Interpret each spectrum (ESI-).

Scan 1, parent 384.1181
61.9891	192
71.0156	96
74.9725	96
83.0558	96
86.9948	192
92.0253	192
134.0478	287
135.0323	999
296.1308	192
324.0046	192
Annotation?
By mass alone: 71.0156 C3H3O2-. Retention time: 6.4 min.

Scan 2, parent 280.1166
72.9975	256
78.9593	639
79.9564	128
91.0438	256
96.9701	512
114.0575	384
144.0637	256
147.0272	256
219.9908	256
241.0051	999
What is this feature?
By mass alone: 114.0575 C5H8NO2-. Retention time: 6.4 min.

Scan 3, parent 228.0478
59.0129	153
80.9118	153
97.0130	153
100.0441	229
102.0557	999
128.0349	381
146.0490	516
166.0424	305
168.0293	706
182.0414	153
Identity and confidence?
Losses from the precursor: C2H4O2 to 168.0293. By mass alone: 102.0557 C4H8NO2-, 59.0129 C2H3O2-. Retention time: 6.3 min.

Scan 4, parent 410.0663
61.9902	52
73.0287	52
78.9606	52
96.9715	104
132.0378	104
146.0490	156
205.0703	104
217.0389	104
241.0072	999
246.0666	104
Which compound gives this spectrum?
By mass alone: 73.0287 C3H5O2-. Ranked ion formulas (unconfirmed): C16H16N3O8S- 0.09. Retention time: 6.4 min.

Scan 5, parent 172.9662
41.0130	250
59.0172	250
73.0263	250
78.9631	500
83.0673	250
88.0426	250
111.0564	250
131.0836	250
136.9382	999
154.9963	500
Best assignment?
Unknown. Retention time: 6.4 min.

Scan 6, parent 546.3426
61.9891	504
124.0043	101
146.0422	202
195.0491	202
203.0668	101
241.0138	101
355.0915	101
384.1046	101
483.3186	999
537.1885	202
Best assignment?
Ranked ion formulas (unconfirmed): C28H52NO7S- 0.27. Retention time: 6.4 min.

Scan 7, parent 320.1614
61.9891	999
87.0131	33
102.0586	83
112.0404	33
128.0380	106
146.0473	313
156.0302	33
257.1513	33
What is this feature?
Ranked ion formulas (unconfirmed): C16H22N3O4- 0.44. Retention time: 6.4 min.

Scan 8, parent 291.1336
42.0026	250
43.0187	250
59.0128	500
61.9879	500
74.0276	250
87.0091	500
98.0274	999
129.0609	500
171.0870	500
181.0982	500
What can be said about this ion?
By mass alone: 87.0091 C3H3O3-, 59.0128 C2H3O2-, 43.0187 C2H3O-. Retention time: 6.3 min.

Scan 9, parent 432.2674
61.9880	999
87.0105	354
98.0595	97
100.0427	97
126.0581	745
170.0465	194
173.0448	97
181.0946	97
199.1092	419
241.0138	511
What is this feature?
By mass alone: 100.0427 C4H6NO2-, 87.0105 C3H3O3-. Retention time: 6.4 min.

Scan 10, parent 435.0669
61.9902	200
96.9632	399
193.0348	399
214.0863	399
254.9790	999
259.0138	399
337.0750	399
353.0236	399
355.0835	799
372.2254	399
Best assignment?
Ranked ion formulas (unconfirmed): C10H21N4O11P2- 0.19. Retention time: 6.3 min.

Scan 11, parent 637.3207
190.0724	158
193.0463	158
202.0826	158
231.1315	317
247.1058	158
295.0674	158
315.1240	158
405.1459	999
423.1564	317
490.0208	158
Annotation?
Not annotated. Retention time: 6.3 min.

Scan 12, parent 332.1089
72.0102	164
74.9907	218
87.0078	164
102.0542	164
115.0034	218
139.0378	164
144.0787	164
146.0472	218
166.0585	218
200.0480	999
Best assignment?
By mass alone: 115.0034 C4H3O4-, 87.0078 C3H3O3-, 72.0102 C2H2NO2-. Retention time: 6.3 min.

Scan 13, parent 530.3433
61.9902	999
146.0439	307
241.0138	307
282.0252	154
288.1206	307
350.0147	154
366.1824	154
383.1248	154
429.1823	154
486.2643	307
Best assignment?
No confident match or formula. Retention time: 6.4 min.

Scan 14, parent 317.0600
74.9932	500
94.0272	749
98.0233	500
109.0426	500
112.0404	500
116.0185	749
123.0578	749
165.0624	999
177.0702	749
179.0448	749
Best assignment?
No confident match or formula. Retention time: 6.4 min.

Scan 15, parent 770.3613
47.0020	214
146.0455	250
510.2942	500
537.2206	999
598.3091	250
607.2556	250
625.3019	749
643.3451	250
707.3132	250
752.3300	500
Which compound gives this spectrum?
No annotation. Retention time: 6.3 min.

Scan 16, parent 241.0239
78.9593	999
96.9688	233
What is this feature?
Reads as inorganic or metal-containing ion. Retention time: 6.4 min.

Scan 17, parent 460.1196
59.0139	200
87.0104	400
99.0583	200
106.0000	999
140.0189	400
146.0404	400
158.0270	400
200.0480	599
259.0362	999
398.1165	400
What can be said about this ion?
By mass alone: 99.0583 C4H7N2O-, 87.0104 C3H3O3-, 59.0139 C2H3O2-. Retention time: 6.3 min.

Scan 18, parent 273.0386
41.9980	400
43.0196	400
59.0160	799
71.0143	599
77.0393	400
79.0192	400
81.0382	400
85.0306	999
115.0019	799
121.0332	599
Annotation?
By mass alone: 85.0306 C4H5O2-, 71.0143 C3H3O2-, 43.0196 C2H3O-. Retention time: 6.3 min.

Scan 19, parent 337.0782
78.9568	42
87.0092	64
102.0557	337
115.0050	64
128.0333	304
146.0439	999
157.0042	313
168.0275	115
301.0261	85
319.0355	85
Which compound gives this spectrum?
By mass alone: 115.0050 C4H3O4-, 102.0557 C4H8NO2-, 87.0092 C3H3O3-. Retention time: 6.3 min.

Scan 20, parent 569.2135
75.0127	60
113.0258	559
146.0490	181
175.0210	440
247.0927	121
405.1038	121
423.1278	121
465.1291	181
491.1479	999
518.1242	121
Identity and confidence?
By mass alone: 113.0258 C5H5O3-. Often a marker: 113.0258 (hexuronic acid or hexose fragment); isomers are possible. Retention time: 6.3 min.

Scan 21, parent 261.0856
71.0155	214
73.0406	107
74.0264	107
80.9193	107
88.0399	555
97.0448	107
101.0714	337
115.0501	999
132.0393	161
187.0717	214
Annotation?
By mass alone: 101.0714 C4H9N2O-, 88.0399 C3H6NO2-, 74.0264 C2H4NO2-, 73.0406 C2H5N2O-, 71.0155 C3H3O2-. Ranked ion formulas (unconfirmed): C11H12F3N2O2- 0.48. Retention time: 6.3 min.

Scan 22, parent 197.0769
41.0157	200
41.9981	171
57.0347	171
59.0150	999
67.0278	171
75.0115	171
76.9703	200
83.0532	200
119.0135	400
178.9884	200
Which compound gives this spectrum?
By mass alone: 57.0347 C3H5O-. Retention time: 6.4 min.

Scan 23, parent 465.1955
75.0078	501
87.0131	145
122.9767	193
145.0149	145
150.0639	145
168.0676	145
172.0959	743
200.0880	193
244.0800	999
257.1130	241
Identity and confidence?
By mass alone: 75.0078 C2H3O3-. Retention time: 6.4 min.

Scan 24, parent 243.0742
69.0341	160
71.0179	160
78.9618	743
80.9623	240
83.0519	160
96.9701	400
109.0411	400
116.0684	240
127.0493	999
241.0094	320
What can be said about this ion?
Unassigned. Retention time: 6.4 min.

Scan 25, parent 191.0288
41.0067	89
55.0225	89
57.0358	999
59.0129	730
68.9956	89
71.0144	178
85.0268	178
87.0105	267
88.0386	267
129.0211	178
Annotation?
By mass alone: 59.0129 C2H3O2-. Ranked ion formulas (unconfirmed): C5H7N2O6- 0.21. Retention time: 6.4 min.

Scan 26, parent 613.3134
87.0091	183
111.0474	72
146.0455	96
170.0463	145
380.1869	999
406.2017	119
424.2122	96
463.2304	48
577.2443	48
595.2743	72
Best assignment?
By mass alone: 111.0474 C6H7O2-, 87.0091 C3H3O3-. Retention time: 6.4 min.

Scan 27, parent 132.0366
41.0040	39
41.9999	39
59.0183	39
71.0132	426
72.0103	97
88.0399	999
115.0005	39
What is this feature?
No annotation. Retention time: 6.4 min.

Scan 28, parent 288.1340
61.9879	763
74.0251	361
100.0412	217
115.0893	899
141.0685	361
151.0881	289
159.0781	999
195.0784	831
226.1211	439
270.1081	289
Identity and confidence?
Ion formula probably C15H18N3O3-. Retention time: 6.3 min.
Assigned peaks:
74.0251 = C2H4NO2-
100.0412 = C4H6NO2-
115.0893 = C5H11N2O-
141.0685 = C6H9N2O2-
151.0881 = C8H11N2O-
159.0781 = C6H11N2O3-
195.0784 = C9H11N2O3- (C6H7N lost)

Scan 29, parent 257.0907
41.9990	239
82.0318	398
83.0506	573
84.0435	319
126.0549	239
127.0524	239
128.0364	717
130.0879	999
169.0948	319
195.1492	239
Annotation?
By mass alone: 128.0364 C5H6NO3-, 82.0318 C4H4NO-. Retention time: 6.3 min.

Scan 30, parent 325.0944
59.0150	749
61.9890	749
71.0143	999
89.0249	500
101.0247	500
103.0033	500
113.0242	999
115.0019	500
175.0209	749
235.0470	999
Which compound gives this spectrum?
By mass alone: 103.0033 C3H3O4-, 89.0249 C3H5O3-, 71.0143 C3H3O2-, 59.0150 C2H3O2-. Often a marker: 89.0249 (lactate); isomers are possible. Retention time: 6.3 min.

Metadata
Species: Haliotis discus hannai
Acquired on: ABI Sciex 5600 TripleTOF
Study design: Juvenile Pacific abalone were acclimated at 10 °C or 30 °C for 62 days, then exposed to acute 31 °C heat stress. Hepatopancreas metabolomes were compared before and after heat exposure to study metabolic adaptation to heat.
Acclimation: 30 °C for 62 days
Treatment: 31 °C acute heat for 3 hours
Method: negative ion mode, HILIC
Material: hepatopancreas
This injection: heat exposure: group H exposure to 31°C for 3hours
Data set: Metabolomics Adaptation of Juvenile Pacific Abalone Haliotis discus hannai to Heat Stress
